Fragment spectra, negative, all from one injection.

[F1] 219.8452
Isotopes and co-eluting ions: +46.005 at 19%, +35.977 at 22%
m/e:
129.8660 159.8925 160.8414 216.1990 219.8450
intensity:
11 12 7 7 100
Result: Likely inorganic or metal-containing ion. RT 254 s. Energy setting: 25.

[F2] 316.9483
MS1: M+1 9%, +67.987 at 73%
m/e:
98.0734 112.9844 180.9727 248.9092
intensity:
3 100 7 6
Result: Likely inorganic or metal-containing ion. RT 254 s. Energy setting: 25.

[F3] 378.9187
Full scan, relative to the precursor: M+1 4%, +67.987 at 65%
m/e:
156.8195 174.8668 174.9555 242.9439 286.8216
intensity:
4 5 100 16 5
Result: Likely inorganic or metal-containing ion. RT 254 s. Energy setting: 25.

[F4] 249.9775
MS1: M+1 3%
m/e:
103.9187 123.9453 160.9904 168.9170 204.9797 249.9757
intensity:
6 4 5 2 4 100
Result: Likely inorganic or metal-containing ion. RT 254 s. Energy setting: 25.

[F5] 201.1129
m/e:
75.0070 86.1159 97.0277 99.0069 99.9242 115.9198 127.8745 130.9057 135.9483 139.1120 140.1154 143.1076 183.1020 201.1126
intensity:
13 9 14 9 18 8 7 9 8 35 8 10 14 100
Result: Ion formula probably C10H17O4-. This scan alone may not settle the call. The spectrum may be mixed. RT 254 s. Energy setting: 25.

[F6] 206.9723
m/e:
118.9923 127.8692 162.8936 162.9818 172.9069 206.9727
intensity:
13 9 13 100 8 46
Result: Likely inorganic or metal-containing ion. RT 255 s. Energy setting: 25.

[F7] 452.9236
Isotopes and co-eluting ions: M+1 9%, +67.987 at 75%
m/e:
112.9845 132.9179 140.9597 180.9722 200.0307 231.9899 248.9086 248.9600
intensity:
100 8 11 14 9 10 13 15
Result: Likely inorganic or metal-containing ion. RT 256 s. Energy setting: 25.

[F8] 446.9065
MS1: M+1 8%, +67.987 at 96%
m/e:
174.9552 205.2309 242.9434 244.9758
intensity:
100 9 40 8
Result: Likely inorganic or metal-containing ion. RT 256 s. Energy setting: 25.

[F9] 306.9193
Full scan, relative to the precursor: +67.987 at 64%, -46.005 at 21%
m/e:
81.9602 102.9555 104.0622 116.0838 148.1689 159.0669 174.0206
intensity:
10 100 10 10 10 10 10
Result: Likely inorganic or metal-containing ion. This scan alone may not settle the call. RT 256 s. Energy setting: 25.

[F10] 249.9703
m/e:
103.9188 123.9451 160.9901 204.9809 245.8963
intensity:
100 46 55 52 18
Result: Likely inorganic or metal-containing ion. The spectrum may be mixed. RT 257 s. Energy setting: 25.

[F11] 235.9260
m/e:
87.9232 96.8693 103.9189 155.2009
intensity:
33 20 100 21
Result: Likely inorganic or metal-containing ion. RT 257 s. Energy setting: 25.

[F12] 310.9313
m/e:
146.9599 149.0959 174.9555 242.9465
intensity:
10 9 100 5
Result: Likely inorganic or metal-containing ion. The spectrum may be mixed. RT 258 s. Energy setting: 25.

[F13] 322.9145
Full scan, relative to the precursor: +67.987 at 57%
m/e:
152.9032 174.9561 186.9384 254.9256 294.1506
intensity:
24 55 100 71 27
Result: Likely inorganic or metal-containing ion. RT 258 s. Energy setting: 25.

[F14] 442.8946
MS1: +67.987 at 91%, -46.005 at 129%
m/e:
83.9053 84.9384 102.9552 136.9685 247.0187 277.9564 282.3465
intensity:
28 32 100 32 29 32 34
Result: Likely inorganic or metal-containing ion. RT 258 s. Energy setting: 25.

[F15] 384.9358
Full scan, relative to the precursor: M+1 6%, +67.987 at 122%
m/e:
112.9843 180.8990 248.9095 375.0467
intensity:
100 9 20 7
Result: Likely inorganic or metal-containing ion. RT 259 s. Energy setting: 25.

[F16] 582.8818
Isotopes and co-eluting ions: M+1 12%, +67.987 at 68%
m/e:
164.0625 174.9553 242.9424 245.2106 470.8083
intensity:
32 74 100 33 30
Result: Likely inorganic or metal-containing ion. RT 259 s. Energy setting: 25.

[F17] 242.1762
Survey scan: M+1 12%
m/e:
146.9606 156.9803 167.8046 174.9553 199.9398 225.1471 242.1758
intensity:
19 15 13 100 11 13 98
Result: Ion formula probably C13H24NO3-. This spectrum alone may not be enough to confirm it. Some main peaks are unassigned, so the spectrum may be mixed. RT 260 s. Energy setting: 25.

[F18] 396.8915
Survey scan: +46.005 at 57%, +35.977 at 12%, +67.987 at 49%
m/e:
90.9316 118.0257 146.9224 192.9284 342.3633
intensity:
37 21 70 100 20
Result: Likely inorganic or metal-containing ion. This scan alone may not settle the call. RT 260 s. Energy setting: 25.

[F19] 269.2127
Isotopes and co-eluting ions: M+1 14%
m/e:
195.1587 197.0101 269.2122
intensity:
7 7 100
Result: Ion formula probably C16H29O3-. This scan alone may not settle the call. RT 260 s. Energy setting: 25.

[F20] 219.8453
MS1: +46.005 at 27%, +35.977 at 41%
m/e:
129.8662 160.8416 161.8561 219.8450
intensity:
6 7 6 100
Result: Likely inorganic or metal-containing ion. This scan alone may not settle the call. RT 260 s. Energy setting: 25.

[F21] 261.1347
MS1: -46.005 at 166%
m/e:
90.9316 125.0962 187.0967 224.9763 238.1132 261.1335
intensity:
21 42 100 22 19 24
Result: Ion formula probably C12H21O6-. RT 261 s. Energy setting: 25.

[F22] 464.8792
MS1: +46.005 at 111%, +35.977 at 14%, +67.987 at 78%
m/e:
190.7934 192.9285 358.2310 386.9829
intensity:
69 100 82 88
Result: Likely inorganic or metal-containing ion. RT 261 s. Energy setting: 25.

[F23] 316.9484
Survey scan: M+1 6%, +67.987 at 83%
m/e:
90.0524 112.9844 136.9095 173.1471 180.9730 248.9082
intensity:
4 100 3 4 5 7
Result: Likely inorganic or metal-containing ion. RT 262 s. Energy setting: 25.

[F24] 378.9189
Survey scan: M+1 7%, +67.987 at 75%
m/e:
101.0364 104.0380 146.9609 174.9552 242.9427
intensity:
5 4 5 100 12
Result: Likely inorganic or metal-containing ion. RT 262 s. Energy setting: 25.

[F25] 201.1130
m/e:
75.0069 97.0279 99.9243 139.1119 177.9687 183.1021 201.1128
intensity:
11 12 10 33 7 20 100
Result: Ion formula probably C10H17O4-. The spectrum may be mixed. RT 262 s. Energy setting: 25.

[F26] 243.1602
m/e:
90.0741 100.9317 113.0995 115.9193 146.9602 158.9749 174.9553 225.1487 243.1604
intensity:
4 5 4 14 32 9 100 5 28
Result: Ion formula probably C13H23O4-. Some main peaks are unassigned, so the spectrum may be mixed. The spectrum may be mixed. RT 262 s. Energy setting: 25.

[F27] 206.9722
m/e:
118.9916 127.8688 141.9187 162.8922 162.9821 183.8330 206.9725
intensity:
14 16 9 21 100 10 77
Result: Likely inorganic or metal-containing ion. RT 262 s. Energy setting: 25.

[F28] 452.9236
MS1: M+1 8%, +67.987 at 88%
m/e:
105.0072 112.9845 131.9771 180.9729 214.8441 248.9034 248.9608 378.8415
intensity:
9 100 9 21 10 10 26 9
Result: Likely inorganic or metal-containing ion. RT 263 s. Energy setting: 25.

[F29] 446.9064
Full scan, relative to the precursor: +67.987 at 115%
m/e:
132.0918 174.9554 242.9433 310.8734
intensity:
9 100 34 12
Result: Likely inorganic or metal-containing ion. RT 263 s. Energy setting: 25.

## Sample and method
Species: Homo sapiens
MS platform: Thermo Q Exactive Orbitrap
Study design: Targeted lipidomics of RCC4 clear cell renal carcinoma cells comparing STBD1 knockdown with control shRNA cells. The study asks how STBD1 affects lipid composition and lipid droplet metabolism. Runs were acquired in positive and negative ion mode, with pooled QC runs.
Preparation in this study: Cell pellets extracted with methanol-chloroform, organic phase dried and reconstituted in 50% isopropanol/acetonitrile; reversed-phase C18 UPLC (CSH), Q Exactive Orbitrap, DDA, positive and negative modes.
Genotype: STBD1 knockdown (shSTBD1)
Extract: methanol-chloroform lipid extraction
Method: negative ion mode
Material: renal cancer cells
Medium: DMEM with 10% fetal bovine serum
Strain: RCC4
Project: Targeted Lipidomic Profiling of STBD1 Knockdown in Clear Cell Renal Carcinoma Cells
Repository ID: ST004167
